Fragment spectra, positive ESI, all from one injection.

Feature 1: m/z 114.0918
strong (>30%): 70.029 [C3H4NO+ (C3H8 lost)] 70.066 [C4H8N+ (C2H4O lost)] 72.938 96.008 114.091 [C6H12NO+ precursor]
medium (5-30%): 68.050 [C4H6N+ (C2H6O lost)] 69.034 [C4H5O+ (C2H7N lost)] 69.070 [C5H9+ (CH3NO lost)] 79.055 [C6H7+ (H2O + NH3 lost)] 86.072 90.948 96.081 [C6H10N+ (H2O lost)]
weak (<5%): 67.055 [C5H7+ (CH5NO lost)] 72.045 [C3H6NO+ (C3H6 lost)] 72.081 [C4H10N+ (C2H2O lost)] 74.938 86.060 [C4H8NO+ (C2H4 lost)] 95.024
Annotation: C6H12NO+; most likely C6H11NO as [M+H]+. No structure assigned. Estimated probability 0.87. RT 2.1 min.
Structure candidates, most likely first: Aminocaproic acid, NCCCCCC(=O)O as [M+H-H2O]+: 0.07; 2,4,5-trimethyl-2,5-dihydro-1,3-oxazole, CC1=NC(C)OC1C as [M+H]+: 0.04; 2-[[(1E)-buta-1,3-dienyl]amino]ethanol, C=CC=CNCCO as [M+H]+: 0.03; none of these: 0.86

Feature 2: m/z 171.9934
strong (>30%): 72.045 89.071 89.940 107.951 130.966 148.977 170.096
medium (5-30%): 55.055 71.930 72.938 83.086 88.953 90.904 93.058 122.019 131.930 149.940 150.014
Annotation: Likely inorganic or metal-containing ion. Estimated probability 0.80. RT 2.1 min.

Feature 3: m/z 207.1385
strong (>30%): 84.960 149.060 [C9H9O2+ (C4H10 lost)]
medium (5-30%): 55.055 [C4H7+] 56.965 67.055 [C5H7+] 69.070 [C5H9+] 79.055 [C6H7+] 81.070 [C6H9+] 91.054 [C7H7+] 93.070 [C7H9+] 95.086 [C7H11+] 105.070 [C8H9+] 107.049 [C7H7O+] 116.053 121.101 [C9H13+ (C4H6O2 lost)] 125.986 184.969 207.138 [C13H19O2+ precursor]
Annotation: Ion formula probably C13H19O2+. Estimated probability 0.80. RT 2.1 min.

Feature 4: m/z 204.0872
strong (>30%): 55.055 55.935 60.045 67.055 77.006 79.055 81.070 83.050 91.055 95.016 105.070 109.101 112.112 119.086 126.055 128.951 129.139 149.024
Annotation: Ion formula probably C8H14NO5+. A better scan would help confirm this. RT 2.1 min.

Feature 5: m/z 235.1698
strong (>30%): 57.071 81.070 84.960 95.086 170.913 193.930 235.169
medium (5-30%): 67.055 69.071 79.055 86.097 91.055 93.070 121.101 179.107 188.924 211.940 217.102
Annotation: Mass differences fit C4H8 to 179.107. Fragments with one fitting formula: 121.101 C9H13+, 95.086 C7H11+, 93.070 C7H9+, 91.055 C7H7+, 86.097 C5H12N+, 81.070 C6H9+, 79.055 C6H7+, 69.071 C5H9+, 67.055 C5H7+, 57.071 C4H9+. RT 2.1 min.

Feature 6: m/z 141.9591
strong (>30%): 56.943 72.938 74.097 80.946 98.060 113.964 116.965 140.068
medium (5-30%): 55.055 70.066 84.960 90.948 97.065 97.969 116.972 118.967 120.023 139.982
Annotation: Reads as iron adduct ion (FeC3H4NO2+). Estimated probability 0.97. RT 2.1 min.

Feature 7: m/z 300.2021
strong (>30%): 57.071 [C4H9+] 89.060 [C4H9O2+] 133.086 [C6H13O3+] 283.174
medium (5-30%): 55.055 [C4H7+] 67.055 [C5H7+] 69.070 [C5H9+] 70.066 71.086 [C5H11+] 81.070 [C6H9+] 83.086 [C6H11+] 84.081 85.101 [C6H13+] 93.070 [C7H9+] 95.086 [C7H11+] 97.101 [C7H13+] 248.245 284.179
Annotation: Ion formula probably C12H30NO7+. Estimated probability 0.66. RT 2.1 min.
Structure candidates for C12H26O7 [M+NH4]+, most likely first: Hexaethylene glycol, OCCOCCOCCOCCOCCOCCO: 0.36; none of these: 0.64

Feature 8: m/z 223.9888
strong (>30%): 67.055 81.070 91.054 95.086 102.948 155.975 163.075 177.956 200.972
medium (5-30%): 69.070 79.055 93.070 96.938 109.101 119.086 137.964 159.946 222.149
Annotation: Likely inorganic or metal-containing ion. A better scan would help confirm this. Estimated probability 0.78. RT 2.2 min.

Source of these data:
Instrument: Q Exactive Plus
Study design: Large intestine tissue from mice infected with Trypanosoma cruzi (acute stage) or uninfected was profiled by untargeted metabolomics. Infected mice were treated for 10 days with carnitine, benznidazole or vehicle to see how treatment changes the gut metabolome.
Method: C8 reverse phase, positive mode ddMS2, Q Exactive Plus
Run type: blank
Project: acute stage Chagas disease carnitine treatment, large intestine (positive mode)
